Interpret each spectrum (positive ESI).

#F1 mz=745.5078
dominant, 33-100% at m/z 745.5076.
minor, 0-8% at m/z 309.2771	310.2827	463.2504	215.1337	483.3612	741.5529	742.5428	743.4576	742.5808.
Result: Ion formula probably C38H74NaO12+. RT 445 s.

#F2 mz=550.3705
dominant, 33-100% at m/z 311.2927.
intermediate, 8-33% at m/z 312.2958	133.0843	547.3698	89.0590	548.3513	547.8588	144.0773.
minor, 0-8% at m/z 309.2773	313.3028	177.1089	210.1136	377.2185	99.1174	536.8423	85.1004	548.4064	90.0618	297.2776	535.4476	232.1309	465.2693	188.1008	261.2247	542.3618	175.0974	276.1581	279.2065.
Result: Low-mass fragments fit 89.0590 C4H9O2+, 85.1004 C6H13+. RT 463 s.

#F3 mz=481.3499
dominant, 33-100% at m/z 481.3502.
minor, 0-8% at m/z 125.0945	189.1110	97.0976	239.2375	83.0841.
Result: Ion formula probably C26H50NaO6+. This ion alone may not settle the call. RT 455 s.

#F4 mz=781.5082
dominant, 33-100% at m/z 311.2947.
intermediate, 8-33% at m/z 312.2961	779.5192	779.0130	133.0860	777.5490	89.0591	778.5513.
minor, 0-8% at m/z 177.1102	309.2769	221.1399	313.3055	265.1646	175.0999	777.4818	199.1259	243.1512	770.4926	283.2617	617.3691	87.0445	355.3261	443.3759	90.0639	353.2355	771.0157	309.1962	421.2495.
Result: Low-mass fragments fit 133.0860 C6H13O3+, 89.0591 C4H9O2+. RT 452 s.

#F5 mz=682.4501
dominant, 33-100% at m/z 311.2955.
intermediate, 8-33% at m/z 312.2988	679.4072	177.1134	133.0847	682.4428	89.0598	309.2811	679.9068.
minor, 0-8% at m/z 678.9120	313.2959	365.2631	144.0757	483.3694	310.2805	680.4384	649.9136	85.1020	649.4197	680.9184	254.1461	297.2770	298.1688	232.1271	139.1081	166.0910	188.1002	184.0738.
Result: Low-mass fragments fit 144.0757 C5H10N3O2+, 89.0598 C4H9O2+. RT 457 s.

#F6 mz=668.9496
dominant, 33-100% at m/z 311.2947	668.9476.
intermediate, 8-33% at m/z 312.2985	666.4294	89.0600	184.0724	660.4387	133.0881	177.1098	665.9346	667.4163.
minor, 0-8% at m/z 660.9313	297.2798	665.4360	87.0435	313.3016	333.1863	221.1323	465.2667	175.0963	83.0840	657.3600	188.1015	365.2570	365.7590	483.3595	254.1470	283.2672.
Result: Low-mass fragments fit 89.0600 C4H9O2+, 87.0435 C4H7O2+. RT 458 s.

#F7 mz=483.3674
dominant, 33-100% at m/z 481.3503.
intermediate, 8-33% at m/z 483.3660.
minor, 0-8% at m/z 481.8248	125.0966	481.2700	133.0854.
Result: Ion formula probably C28H51O6+. This scan alone may not settle the call. RT 457 s.

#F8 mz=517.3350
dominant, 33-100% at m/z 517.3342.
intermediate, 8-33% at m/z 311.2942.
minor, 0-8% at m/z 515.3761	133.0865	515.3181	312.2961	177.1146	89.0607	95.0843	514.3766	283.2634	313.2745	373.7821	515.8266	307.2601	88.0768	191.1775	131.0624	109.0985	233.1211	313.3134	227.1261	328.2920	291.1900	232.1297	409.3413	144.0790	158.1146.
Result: Ion formula probably C27H49O9+. This scan alone may not settle the call. RT 466 s.
Peak formulas, by exact mass: 133.0865 = C6H13O3+ | 283.2634 = C18H35O2+ | 311.2942 = C20H39O2+ | 517.3342 = C27H49O9+ (precursor)

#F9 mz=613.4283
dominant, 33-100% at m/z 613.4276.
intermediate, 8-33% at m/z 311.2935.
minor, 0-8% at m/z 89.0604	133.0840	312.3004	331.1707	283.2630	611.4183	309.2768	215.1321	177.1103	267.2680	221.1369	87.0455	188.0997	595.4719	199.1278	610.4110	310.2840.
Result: C32H62NaO9+; most likely C32H62O9 as [M+Na]+. No structure assigned. Class: Fatty Acyls. This scan alone may not settle the call. RT 448 s.
Peak formulas, by exact mass: 267.2680 = C18H35O+ | 283.2630 = C18H35O2+ | 311.2935 = C20H39O2+ | 331.1707 = C14H28NaO7+ | 613.4276 = C32H62NaO9+ (precursor)
Candidates for C32H62O9 [M+Na]+, with the chance of each: CCCCCCCCC=CCCCCCCCC(=O)OCCOCCOCCOCCOCCOCCOCCO (in silico) 0.13 | something else 0.87

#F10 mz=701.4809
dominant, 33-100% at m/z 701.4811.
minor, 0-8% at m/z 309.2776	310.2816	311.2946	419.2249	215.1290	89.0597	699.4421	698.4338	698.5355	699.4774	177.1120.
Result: [M+Na]+ of C36H70O11; a weak lead is CCCCCCCCC=CCCCCCCCC(=O)OCCOCCOCCOCCOCCOCCOCCOCCOCCO or something close to it. RT 447 s.
Peak formulas, by exact mass: 89.0597 = C4H9O2+ | 177.1120 = C8H17O4+ | 309.2776 = C20H37O2+ | 311.2946 = C20H39O2+
Candidates for C36H70O11 [M+Na]+, with the chance of each: CCCCCCCCC=CCCCCCCCC(=O)OCCOCCOCCOCCOCCOCCOCCOCCOCCO 0.52 | something else 0.48

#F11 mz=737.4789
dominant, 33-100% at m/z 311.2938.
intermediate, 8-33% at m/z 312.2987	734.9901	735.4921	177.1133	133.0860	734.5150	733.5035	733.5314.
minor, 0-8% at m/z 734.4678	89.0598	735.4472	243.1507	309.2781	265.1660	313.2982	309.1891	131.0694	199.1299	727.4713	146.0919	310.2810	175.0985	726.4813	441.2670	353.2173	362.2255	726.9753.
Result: Low-mass fragments fit 133.0860 C6H13O3+, 89.0598 C4H9O2+. RT 453 s.

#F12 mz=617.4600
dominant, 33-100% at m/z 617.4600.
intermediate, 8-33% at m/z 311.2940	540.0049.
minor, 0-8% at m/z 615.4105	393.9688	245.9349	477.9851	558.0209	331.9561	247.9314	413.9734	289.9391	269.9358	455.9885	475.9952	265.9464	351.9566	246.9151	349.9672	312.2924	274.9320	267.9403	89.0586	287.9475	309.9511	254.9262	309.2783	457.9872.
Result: Ion formula probably C32H66NaO9+. This ion alone may not settle the call. RT 463 s.

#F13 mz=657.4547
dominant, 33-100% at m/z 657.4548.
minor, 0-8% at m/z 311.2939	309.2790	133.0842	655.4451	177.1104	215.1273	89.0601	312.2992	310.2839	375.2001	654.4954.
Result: [M+Na]+ of C34H66O10; a weak lead is CCCCCCCCC=CCCCCCCCC(=O)OCCOCCOCCOCCOCCOCCOCCOCCO or something close to it. RT 447 s.
Peak formulas, by exact mass: 215.1273 = C11H19O4+ | 309.2790 = C20H37O2+ | 311.2939 = C20H39O2+ | 375.2001 = C18H31O8+ | 657.4548 = C34H66NaO10+ (precursor)
Candidates for C34H66O10 [M+Na]+, with the chance of each: CCCCCCCCC=CCCCCCCCC(=O)OCCOCCOCCOCCOCCOCCOCCOCCO 0.66 | something else 0.34

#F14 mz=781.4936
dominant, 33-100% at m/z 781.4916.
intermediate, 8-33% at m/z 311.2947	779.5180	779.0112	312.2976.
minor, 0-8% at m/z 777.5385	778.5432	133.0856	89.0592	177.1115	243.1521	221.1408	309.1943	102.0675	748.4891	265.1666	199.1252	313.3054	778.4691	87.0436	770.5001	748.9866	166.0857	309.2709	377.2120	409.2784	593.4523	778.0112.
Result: Low-mass fragments fit 133.0856 C6H13O3+, 89.0592 C4H9O2+. RT 453 s.

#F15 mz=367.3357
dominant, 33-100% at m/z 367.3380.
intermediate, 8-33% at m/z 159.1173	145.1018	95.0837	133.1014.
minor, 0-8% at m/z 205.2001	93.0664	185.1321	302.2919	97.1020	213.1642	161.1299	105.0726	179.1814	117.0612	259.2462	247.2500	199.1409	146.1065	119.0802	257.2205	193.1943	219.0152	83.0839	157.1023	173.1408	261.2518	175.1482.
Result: Low-mass fragments fit 133.1014 C10H13+. RT 466 s.

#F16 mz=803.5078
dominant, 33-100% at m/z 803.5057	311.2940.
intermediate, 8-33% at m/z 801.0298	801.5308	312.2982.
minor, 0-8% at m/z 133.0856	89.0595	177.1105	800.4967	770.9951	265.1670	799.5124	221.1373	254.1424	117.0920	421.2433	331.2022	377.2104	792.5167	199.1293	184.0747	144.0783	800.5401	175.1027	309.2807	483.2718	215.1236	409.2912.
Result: Low-mass fragments fit 133.0856 C6H13O3+, 89.0595 C4H9O2+. RT 452 s.

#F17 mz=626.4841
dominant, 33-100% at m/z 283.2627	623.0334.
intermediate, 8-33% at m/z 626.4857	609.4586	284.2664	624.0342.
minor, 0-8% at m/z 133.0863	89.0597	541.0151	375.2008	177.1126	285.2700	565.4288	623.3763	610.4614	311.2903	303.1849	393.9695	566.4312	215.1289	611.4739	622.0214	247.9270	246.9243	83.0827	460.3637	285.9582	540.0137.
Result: [M+NH4]+ of C32H64O10; a weak lead is CCCCCCCCCCCCCCCC(=O)OCCOCCOCCOCCOCCOCCOCCOCCO or something close to it. RT 442 s.
Peak formulas, by exact mass: 89.0597 = C4H9O2+ | 133.0863 = C6H13O3+ | 283.2627 = C18H35O2+ | 609.4586 = C32H65O10+ (loss of NH3) | 626.4857 = C32H68NO10+ (precursor)
Candidates for C32H64O10 [M+NH4]+, with the chance of each: CCCCCCCCCCCCCCCC(=O)OCCOCCOCCOCCOCCOCCOCCOCCO 0.70 | something else 0.30

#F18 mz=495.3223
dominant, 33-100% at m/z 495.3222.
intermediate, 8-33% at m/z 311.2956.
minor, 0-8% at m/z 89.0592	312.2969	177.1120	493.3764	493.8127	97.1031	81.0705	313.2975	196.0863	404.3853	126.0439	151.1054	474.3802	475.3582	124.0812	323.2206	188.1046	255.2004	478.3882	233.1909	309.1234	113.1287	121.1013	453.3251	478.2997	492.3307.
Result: Low-mass fragments fit 121.1013 C9H13+, 89.0592 C4H9O2+. RT 467 s.

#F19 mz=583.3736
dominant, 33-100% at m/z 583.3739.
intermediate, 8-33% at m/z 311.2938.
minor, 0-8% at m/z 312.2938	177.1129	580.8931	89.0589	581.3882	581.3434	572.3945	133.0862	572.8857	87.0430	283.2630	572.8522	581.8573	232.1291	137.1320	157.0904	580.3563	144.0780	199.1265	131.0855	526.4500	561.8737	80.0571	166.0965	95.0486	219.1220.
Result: Low-mass fragments fit 133.0862 C6H13O3+, 89.0589 C4H9O2+. RT 463 s.
